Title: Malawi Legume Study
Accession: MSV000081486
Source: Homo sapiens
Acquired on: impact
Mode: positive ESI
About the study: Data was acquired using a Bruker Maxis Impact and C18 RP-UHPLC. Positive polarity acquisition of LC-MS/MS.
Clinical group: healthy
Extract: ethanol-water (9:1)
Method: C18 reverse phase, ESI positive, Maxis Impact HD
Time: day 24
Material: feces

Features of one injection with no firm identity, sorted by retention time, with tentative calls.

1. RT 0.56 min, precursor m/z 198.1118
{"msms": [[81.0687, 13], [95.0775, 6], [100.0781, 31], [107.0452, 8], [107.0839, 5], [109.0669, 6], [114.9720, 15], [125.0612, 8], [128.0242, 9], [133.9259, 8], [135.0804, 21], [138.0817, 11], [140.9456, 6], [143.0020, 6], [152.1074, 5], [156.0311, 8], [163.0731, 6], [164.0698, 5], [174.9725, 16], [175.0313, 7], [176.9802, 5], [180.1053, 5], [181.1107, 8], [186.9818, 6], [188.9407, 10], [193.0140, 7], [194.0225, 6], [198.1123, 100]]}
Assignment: Best ion formula, uncertain: C10H16NO3+. A better scan would help confirm this.

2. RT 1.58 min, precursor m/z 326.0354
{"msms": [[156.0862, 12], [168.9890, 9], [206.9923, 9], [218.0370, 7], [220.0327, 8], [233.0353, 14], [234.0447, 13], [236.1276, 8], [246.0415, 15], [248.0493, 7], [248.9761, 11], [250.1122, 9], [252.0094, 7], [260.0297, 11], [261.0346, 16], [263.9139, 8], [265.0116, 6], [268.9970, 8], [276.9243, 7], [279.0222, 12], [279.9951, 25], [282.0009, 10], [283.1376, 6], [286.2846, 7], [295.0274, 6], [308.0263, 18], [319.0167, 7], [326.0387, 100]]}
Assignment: [M+H]+ of C11H11N5O3S2; best candidate, uncertain: Urothion, CSc1c(C(O)CO)sc2nc3nc(N)[nH]c(=O)c3nc12. A better scan would help confirm this. Confidence 0.60.
Peak formulas, by exact mass: 168.9890: C6H5N2S2+; 218.0370: C10H8N3OS+; 234.0447: C9H8N5OS+; 248.0493: C11H10N3O2S+; 260.0297: C7H10N5O2S2+; 279.9951: C9H6N5O2S2+; 282.0009: C10H8N3O3S2+; 308.0263: C11H10N5O2S2+; 326.0387: C11H12N5O3S2+ precursor
Structure candidates for C11H11N5O3S2 [M+H]+, most likely first: Urothion, CSc1c(C(O)CO)sc2nc3nc(N)[nH]c(=O)c3nc12 60%; none of these 40%

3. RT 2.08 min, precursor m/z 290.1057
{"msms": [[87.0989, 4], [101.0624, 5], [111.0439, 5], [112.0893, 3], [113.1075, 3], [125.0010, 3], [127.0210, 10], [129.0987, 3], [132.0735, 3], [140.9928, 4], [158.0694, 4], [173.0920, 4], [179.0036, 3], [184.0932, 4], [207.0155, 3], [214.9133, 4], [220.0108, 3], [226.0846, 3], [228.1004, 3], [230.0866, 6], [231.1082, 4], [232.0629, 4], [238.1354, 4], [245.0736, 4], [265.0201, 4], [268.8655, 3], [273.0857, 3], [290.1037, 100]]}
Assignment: Not annotated.
